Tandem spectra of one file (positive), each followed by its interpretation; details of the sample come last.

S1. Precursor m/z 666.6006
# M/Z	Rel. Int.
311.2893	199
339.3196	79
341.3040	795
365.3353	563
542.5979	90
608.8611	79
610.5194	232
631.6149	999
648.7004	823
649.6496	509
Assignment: Ion formula probably C41H80NO5+. Much of the strong signal is not assigned to this ion. RT = 64.1 min

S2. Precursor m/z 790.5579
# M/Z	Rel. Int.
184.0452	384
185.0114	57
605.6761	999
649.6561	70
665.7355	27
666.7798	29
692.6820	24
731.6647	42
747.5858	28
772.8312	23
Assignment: The ion is C42H81NO10P+. A better scan would help confirm this. RT = 64.1 min

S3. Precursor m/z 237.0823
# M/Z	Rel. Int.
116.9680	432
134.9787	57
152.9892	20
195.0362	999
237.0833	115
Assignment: Probably not a sample metabolite as such: calcium adduct ion, CaC8H21O3S+. RT = 64.0 min

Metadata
Organism: Homo sapiens
Instrument: LTQ Orbitrap Velos
Treatment: mock infection
Material: Calu-3 2B4 cells
Method: lipidomics, positive mode
Time: 7 hours
Study: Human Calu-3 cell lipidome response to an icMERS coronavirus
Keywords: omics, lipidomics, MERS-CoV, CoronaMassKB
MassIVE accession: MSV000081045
